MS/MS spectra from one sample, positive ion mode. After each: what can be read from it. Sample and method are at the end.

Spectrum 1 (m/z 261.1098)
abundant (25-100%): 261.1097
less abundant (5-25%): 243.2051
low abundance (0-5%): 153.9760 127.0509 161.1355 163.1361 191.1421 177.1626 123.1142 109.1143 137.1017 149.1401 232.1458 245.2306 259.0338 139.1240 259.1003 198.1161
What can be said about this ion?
Ion formula probably C13H18NaO4+. Another ion of the same compound would help confirm this. Retention 6.5 min.

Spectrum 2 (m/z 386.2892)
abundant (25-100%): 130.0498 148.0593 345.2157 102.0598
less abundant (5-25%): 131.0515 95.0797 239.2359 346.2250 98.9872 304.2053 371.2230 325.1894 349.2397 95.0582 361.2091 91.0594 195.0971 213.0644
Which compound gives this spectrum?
Unassigned. Retention 6.5 min.

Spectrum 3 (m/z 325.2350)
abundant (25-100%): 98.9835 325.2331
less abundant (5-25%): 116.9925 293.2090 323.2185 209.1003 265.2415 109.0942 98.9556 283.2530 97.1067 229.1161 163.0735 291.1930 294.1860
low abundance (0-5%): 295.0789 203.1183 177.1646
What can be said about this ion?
Composition C17H34NaO4+; not identified further. Another ion of the same compound would help confirm this. Retention 6.5 min.

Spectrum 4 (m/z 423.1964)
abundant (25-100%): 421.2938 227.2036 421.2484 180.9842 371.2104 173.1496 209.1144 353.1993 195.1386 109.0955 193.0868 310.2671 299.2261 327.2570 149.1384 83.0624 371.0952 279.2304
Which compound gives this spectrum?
Ion formula probably C20H32NaO8+. Another ion of the same compound would help confirm this. Some main peaks are unassigned, so the spectrum may be mixed. Retention 6.6 min.

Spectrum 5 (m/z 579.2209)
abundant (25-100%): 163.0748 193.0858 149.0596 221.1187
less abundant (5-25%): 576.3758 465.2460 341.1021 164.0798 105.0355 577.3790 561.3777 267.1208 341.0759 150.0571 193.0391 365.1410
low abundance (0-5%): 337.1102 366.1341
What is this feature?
Fragment formulas: 341.1021 C19H17O6+, 267.1208 C14H19O5+, 221.1187 C13H17O3+, 193.0858 C11H13O3+, 163.0748 C10H11O2+, 149.0596 C9H9O2+. Likely formula C32H34O10 ([M+H]+, ion C32H35O10+). (p = 0.71). Retention 6.6 min.

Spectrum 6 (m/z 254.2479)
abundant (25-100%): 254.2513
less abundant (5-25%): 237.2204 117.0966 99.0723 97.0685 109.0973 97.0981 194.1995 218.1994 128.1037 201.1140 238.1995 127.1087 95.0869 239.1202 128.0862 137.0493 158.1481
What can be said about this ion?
Precursor loses NH3 to 237.2204. Low-mass fragments fit 95.0869 C7H11+. Retention 6.6 min.

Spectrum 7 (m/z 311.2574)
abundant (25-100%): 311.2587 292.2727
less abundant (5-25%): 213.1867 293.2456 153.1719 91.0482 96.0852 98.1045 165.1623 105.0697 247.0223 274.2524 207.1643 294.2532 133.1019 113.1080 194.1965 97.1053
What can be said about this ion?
Precursor loses H2O to 293.2456. Fragment formulas: 293.2456 C19H33O2+, 213.1867 C13H25O2+. Ion formula probably C19H35O3+. Some main peaks are unassigned, so the spectrum may be mixed. Retention 6.6 min.

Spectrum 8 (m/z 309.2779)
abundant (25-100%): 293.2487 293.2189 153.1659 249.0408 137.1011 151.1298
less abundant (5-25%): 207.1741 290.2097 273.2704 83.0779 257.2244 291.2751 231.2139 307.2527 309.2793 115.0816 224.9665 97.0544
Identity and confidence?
Peaks explained: 293.2487 C19H33O2+, 257.2244 C19H29+, 207.1741 C14H23O+. Ion formula probably C20H37O2+. Some main peaks are unassigned, so the spectrum may be mixed. Retention 6.6 min.

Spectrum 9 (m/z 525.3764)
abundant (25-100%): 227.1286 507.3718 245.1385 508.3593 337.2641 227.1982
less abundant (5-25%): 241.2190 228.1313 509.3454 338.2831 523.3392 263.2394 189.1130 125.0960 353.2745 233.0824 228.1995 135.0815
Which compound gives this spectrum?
Likely formula C30H52O7 ([M+H]+, ion C30H53O7+). A better scan would help confirm this. (p = 0.81). Retention 6.6 min.

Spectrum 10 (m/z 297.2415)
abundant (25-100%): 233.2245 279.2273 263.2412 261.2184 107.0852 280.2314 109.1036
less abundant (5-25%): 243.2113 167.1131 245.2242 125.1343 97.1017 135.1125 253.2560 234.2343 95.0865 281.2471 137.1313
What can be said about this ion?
Precursor loses 3 H2O to 243.2113, CH2O2 + H2O to 233.2245. Main product ions: 243.2113 C18H27+, 233.2245 C17H29+, 125.1343 C9H17+, 107.0852 C8H11+. Composition C18H33O3+; not identified further. Retention 6.7 min.

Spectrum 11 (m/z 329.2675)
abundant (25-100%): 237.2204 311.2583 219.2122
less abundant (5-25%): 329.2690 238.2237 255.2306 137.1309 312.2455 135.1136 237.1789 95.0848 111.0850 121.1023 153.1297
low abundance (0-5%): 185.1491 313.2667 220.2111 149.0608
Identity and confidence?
Precursor loses H2O to 311.2583. Fragment formulas: 311.2583 C19H35O3+, 255.2306 C16H31O2+, 237.2204 C16H29O+, 219.2122 C16H27+. Probably MG 16:1, C19H36O4, as [M+H]+. (p = 0.75). Retention 6.7 min.

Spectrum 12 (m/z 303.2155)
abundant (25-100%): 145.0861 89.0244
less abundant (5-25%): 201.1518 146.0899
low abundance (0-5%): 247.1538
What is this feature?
Fragments: 145.0861 C7H13O3+, 89.0244 C3H5O3+. Likely dibutyl 2-butoxybutanedioate, CCCCOC(=O)CC(OCCCC)C(=O)OCCCC (C16H30O5, [M+H]+). (p = 0.72). Retention 6.8 min.
Structure candidates for C16H30O5 [M+H]+, most likely first: dibutyl 2-butoxybutanedioate, CCCCOC(=O)CC(OCCCC)C(=O)OCCCC 72%; bis(2-methylpropyl) 2-(2-methylpropoxy)butanedioate, CC(C)COC(=O)CC(OCC(C)C)C(=O)OCC(C)C 3%; other 25%

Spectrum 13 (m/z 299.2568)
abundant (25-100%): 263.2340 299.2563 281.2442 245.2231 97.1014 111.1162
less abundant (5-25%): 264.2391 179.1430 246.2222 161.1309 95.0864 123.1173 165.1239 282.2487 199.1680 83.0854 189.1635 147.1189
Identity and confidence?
Composition C18H35O3+; not identified further. A better scan would help confirm this. Retention 6.8 min.

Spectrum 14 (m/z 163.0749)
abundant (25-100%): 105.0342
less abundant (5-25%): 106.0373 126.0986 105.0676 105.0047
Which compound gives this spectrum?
Candidate ion formulas, none certain: C10H11O2+ (42% of fragment height). Retention 6.8 min.

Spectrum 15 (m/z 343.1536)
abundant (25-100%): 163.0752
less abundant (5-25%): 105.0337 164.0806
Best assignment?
[M+H]+ of C20H22O5; probably Di(propylene glycol) dibenzoate, CC(COCC(C)OC(=O)c1ccccc1)OC(=O)c1ccccc1 or a near isomer. A better scan would help confirm this. (p = 0.70). Retention 6.8 min.
Structure candidates for C20H22O5 [M+H]+, most likely first: Di(propylene glycol) dibenzoate, CC(COCC(C)OC(=O)c1ccccc1)OC(=O)c1ccccc1 42%; 2-(2-benzoyloxypropoxy)propyl benzoate, CC(COC(=O)c1ccccc1)OCC(C)OC(=O)c1ccccc1 6%; 3-(3-benzoyloxypropoxy)propyl benzoate, O=C(OCCCOCCCOC(=O)c1ccccc1)c1ccccc1 4%; other 48%

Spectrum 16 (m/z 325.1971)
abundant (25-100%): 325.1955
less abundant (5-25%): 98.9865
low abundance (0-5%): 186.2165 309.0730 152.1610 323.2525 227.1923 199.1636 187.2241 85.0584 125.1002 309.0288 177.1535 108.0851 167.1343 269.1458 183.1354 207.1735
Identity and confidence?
Composition C16H30NaO5+; not identified further. Another ion of the same compound would help confirm this. Retention 6.9 min.

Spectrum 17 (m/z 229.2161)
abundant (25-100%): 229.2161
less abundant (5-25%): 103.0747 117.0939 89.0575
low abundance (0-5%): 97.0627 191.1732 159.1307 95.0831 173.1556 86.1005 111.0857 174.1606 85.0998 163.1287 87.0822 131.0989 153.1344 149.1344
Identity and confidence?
Precursor loses C4H8 to 173.1556. Assigned ions: 173.1556 C10H21O2+, 103.0747 C5H11O2+, 87.0822 C5H11O+, 85.0998 C6H13+. Ion formula probably C14H29O2+. Retention 7.0 min.

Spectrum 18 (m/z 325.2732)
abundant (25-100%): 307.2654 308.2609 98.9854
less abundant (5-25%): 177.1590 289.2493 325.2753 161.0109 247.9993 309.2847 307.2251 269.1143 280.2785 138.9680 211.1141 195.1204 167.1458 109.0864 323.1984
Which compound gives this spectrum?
Precursor loses H2O to 307.2654. Ion formula probably C20H37O3+. Retention 7.0 min.

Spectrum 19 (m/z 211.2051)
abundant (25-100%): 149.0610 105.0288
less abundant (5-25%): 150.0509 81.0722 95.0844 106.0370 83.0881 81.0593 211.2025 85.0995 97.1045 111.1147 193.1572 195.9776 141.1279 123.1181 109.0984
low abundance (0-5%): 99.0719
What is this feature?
Composition C14H27O+; not identified further. A better scan would help confirm this. Some main peaks are unassigned, so the spectrum may be mixed. Retention 7.0 min.

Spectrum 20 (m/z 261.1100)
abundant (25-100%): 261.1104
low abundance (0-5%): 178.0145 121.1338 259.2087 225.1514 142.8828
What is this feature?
Composition C13H18NaO4+; not identified further. Another ion of the same compound would help confirm this. Retention 7.0 min.

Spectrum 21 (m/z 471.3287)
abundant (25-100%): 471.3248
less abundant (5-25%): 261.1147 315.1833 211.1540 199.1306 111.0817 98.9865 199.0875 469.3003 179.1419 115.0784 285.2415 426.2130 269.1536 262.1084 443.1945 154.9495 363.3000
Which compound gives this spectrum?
Ion formula probably C24H48NaO7+. Another ion of the same compound would help confirm this. Retention 7.0 min.

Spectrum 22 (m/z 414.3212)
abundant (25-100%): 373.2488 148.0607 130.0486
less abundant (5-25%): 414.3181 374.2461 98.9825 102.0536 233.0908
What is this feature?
Fragments: 148.0607 C5H10NO4+, 130.0486 C5H8NO3+. Composition C23H44NO5+; not identified further. Some main peaks are unassigned, so the spectrum may be mixed. Retention 7.1 min.

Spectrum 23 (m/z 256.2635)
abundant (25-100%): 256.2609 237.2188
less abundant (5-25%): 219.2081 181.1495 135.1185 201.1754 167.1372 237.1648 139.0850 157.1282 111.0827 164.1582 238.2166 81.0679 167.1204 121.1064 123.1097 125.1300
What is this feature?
Ion formula probably C16H34NO+. A better scan would help confirm this. Retention 7.1 min.

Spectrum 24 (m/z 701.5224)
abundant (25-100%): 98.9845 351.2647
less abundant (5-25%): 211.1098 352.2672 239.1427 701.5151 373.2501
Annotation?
Ion formula probably C36H79O8P2+. (p = 0.85). Retention 7.1 min.

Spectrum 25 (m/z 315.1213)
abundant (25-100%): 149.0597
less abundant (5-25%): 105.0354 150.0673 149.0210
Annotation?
[M+H]+ of C18H18O5; best candidate, uncertain: Diethylene glycol dibenzoate, O=C(OCCOCCOC(=O)c1ccccc1)c1ccccc1. A better scan would help confirm this. (p = 0.62). Retention 7.1 min.
Structure candidates for C18H18O5 [M+H]+, most likely first: Diethylene glycol dibenzoate, O=C(OCCOCCOC(=O)c1ccccc1)c1ccccc1 62%; other 38%

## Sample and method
Sample origin: Homo sapiens
Instrument: maXis
Study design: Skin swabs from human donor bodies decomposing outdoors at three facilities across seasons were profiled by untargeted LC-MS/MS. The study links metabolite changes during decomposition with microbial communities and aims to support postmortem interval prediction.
Material: skin swab
Clinical group: deceased
Treatment: decomposition of donor body outdoors
Method: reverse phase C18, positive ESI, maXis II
Extract: 80% methanol
Study: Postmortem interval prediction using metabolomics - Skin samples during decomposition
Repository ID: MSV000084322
